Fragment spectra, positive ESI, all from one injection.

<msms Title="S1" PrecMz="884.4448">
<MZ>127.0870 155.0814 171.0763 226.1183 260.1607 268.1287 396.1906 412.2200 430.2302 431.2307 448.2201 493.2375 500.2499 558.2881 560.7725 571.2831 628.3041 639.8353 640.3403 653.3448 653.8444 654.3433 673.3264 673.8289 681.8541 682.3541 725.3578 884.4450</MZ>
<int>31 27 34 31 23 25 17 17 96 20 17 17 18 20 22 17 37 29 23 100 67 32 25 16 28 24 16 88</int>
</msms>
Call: Small ions: 171.0763 C7H11N2O3+, 155.0814 C7H11N2O2+, 127.0870 C6H11N2O+. RT 3.4 min.

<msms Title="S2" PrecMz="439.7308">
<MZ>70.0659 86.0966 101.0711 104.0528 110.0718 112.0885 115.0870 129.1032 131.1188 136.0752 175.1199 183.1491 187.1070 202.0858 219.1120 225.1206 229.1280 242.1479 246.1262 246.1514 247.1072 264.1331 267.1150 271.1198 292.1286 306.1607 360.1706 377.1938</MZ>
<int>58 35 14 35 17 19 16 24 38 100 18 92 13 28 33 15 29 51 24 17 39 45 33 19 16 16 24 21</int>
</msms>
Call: Small ions: 115.0870 C5H11N2O+, 101.0711 C4H9N2O+, 86.0966 C5H12N+. Often a marker: 86.0966 (leucine or isoleucine immonium); isomers are possible. RT 3.5 min.

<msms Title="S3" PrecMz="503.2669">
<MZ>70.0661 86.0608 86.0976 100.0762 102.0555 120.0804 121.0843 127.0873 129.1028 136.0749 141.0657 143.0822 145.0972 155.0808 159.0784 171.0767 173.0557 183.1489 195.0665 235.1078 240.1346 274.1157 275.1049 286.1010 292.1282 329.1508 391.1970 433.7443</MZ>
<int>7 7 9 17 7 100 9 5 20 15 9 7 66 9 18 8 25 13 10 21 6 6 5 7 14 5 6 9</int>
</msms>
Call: Small ions: 173.0557 C6H9N2O4+, 171.0767 C7H11N2O3+, 145.0972 C6H13N2O2+, 143.0822 C6H11N2O2+, 141.0657 C6H9N2O2+, 129.1028 C6H13N2O+, 127.0873 C6H11N2O+, 120.0804 C8H10N+, 102.0555 C4H8NO2+, 100.0762 C5H10NO+. Often a marker: 120.0804 (phenylalanine immonium); isomers are possible. RT 3.4 min.

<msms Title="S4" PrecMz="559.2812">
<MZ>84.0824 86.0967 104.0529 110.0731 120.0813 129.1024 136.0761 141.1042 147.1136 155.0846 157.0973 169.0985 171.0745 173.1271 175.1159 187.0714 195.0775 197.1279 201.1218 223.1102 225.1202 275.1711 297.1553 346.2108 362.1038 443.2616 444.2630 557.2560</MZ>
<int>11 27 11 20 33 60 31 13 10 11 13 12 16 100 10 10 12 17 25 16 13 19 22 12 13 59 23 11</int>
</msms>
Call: Small ions: 157.0973 C7H13N2O2+, 136.0761 C8H10NO+, 129.1024 C6H13N2O+, 120.0813 C8H10N+, 86.0967 C5H12N+. Often a marker: 136.0761 (tyrosine immonium), 120.0813 (phenylalanine immonium), 86.0967 (leucine or isoleucine immonium); isomers are possible. RT 3.7 min.

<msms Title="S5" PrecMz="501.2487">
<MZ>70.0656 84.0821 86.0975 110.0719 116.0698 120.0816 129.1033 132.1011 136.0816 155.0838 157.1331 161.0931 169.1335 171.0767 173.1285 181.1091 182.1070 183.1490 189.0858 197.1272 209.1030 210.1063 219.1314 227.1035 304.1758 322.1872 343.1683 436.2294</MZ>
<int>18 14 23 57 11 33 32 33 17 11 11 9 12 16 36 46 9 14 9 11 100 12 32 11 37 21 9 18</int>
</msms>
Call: Small ions: 173.1285 C8H17N2O2+, 171.0767 C7H11N2O3+, 169.1335 C9H17N2O+, 70.0656 C4H8N+. Often a marker: 70.0656 (proline immonium); isomers are possible. RT 3.6 min.

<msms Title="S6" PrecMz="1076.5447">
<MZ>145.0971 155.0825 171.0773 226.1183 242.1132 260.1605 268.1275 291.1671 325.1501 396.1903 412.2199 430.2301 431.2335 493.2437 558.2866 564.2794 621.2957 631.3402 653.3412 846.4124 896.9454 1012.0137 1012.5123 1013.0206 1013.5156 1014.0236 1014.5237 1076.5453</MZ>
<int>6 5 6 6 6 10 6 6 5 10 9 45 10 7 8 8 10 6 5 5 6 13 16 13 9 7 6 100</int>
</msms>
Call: Small ions: 145.0971 C6H13N2O2+. RT 3.6 min.

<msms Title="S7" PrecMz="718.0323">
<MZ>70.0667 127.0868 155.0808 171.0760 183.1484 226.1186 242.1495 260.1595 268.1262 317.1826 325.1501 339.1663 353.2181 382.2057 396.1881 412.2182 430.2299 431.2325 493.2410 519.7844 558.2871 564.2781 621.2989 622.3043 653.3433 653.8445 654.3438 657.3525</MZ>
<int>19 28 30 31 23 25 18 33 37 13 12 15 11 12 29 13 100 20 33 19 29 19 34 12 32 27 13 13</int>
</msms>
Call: Small ions: 171.0760 C7H11N2O3+, 127.0868 C6H11N2O+. RT 3.5 min.

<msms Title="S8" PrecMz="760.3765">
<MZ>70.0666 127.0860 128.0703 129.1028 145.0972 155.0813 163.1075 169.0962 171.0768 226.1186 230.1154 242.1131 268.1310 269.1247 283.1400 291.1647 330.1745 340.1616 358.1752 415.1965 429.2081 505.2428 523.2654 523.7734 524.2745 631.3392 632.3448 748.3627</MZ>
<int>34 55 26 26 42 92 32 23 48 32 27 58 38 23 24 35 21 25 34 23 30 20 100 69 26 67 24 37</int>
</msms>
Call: Small ions: 171.0768 C7H11N2O3+, 163.1075 C6H15N2O3+, 155.0813 C7H11N2O2+, 145.0972 C6H13N2O2+, 129.1028 C6H13N2O+. RT 3.6 min.

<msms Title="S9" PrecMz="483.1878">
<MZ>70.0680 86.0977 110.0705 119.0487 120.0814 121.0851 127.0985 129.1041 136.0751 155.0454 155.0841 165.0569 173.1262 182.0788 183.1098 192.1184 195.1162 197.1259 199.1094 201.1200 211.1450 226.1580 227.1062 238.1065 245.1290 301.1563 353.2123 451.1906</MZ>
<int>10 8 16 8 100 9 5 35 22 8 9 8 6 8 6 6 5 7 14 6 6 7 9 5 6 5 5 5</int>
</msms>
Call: Small ions: 155.0454 C6H7N2O3+, 120.0814 C8H10N+. Often a marker: 120.0814 (phenylalanine immonium); isomers are possible. RT 3.7 min.

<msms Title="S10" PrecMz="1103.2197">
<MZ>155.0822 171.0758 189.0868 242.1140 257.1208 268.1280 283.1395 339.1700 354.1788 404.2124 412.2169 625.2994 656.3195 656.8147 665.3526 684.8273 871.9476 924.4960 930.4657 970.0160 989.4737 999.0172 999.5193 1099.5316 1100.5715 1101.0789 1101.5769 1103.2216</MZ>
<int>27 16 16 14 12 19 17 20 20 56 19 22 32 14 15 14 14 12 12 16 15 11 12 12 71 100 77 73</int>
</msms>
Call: Small ions: 155.0822 C7H11N2O2+. RT 3.8 min.

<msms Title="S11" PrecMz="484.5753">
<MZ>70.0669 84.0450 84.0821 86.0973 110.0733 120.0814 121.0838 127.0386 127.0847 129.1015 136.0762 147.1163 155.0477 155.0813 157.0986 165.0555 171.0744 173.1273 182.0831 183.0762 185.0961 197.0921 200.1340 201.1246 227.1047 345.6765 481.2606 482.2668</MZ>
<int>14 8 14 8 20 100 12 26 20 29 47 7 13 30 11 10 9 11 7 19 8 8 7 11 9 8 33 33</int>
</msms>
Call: Small ions: 155.0813 C7H11N2O2+, 136.0762 C8H10NO+, 120.0814 C8H10N+, 84.0450 C4H6NO+. Often a marker: 136.0762 (tyrosine immonium), 120.0814 (phenylalanine immonium); isomers are possible. RT 3.6 min.

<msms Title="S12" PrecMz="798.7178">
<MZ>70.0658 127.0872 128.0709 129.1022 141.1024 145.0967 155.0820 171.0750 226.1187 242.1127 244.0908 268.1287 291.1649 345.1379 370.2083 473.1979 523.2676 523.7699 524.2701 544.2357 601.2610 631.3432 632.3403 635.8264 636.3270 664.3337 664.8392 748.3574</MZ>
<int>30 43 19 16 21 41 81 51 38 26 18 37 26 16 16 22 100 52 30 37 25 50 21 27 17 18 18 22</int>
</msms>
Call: Small ions: 155.0820 C7H11N2O2+, 145.0967 C6H13N2O2+, 141.1024 C7H13N2O+, 129.1022 C6H13N2O+, 128.0709 C6H10NO2+, 127.0872 C6H11N2O+, 70.0658 C4H8N+. Often a marker: 70.0658 (proline immonium); isomers are possible. RT 3.6 min.

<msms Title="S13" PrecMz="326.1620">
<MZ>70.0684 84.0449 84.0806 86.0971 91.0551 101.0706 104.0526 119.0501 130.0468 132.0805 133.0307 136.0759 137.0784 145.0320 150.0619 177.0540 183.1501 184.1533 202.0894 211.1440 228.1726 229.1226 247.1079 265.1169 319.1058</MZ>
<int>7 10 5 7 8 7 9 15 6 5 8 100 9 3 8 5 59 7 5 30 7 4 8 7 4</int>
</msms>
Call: Small ions: 136.0759 C8H10NO+, 101.0706 C4H9N2O+, 86.0971 C5H12N+, 84.0806 C5H10N+, 84.0449 C4H6NO+. Often a marker: 136.0759 (tyrosine immonium); isomers are possible. RT 3.7 min.

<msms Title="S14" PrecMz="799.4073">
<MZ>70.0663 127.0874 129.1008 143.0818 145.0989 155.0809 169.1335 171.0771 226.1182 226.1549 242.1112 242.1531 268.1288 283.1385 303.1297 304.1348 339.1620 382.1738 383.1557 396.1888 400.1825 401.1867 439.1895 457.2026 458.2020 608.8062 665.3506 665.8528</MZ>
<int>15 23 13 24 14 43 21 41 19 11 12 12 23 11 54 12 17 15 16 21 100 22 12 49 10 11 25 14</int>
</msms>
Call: Small ions: 171.0771 C7H11N2O3+, 169.1335 C9H17N2O+, 143.0818 C6H11N2O2+. RT 3.8 min.

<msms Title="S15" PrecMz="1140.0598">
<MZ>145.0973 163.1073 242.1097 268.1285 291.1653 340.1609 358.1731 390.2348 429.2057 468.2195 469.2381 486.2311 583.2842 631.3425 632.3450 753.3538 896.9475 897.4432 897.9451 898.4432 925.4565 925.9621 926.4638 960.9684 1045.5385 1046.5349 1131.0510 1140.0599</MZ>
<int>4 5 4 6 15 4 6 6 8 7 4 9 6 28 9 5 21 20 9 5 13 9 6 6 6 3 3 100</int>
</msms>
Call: Small ions: 163.1073 C6H15N2O3+, 145.0973 C6H13N2O2+. RT 3.6 min.

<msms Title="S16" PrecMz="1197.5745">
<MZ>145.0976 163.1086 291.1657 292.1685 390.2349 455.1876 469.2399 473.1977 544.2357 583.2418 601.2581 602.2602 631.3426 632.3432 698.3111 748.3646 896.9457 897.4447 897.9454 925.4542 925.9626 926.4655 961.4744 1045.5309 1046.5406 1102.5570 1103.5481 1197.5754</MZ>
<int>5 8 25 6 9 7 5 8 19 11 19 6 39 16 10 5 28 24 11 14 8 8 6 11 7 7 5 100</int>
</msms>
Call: Ion formula probably C58H82N10NaO16+. Another ion of the same compound would help confirm this. (p = 0.60). RT 3.6 min.
Peaks: m/z 1197.5754 C58H82N10NaO16+ (precursor); m/z 1103.5481 C53H78N9NaO15+•; m/z 145.0976 C6H13N2O2+

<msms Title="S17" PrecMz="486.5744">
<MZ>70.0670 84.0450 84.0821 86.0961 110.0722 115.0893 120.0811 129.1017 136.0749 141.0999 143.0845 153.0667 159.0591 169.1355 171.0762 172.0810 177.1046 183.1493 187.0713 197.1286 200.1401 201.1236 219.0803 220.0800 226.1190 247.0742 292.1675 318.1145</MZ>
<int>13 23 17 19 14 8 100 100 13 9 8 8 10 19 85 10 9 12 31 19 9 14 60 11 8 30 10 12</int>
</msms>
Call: Small ions: 171.0762 C7H11N2O3+, 120.0811 C8H10N+, 86.0961 C5H12N+, 84.0450 C4H6NO+. Often a marker: 120.0811 (phenylalanine immonium), 86.0961 (leucine or isoleucine immonium), 84.0450 (glutamate or glutamine fragment); isomers are possible. RT 3.7 min.

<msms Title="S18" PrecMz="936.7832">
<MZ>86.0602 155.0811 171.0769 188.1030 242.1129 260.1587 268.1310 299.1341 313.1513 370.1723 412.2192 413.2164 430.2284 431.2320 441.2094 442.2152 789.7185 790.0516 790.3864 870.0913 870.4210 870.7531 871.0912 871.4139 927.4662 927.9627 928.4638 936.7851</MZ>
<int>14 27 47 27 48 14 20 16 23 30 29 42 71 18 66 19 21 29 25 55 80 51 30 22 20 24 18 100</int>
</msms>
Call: Small ions: 171.0769 C7H11N2O3+, 86.0602 C4H8NO+. RT 3.5 min.

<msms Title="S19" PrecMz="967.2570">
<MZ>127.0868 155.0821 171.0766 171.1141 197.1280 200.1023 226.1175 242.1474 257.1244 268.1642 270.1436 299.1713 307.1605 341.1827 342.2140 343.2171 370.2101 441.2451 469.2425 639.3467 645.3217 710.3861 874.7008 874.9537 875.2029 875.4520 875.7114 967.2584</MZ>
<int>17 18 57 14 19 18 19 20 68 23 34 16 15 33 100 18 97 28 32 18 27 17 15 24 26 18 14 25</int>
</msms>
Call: Small ions: 171.0766 C7H11N2O3+, 155.0821 C7H11N2O2+, 127.0868 C6H11N2O+. RT 3.8 min.

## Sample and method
Source given for the study: food metagenome
MS platform: maXis
Method: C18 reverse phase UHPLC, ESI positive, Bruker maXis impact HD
Title: GFOP - Food - Beverage - Data set 1
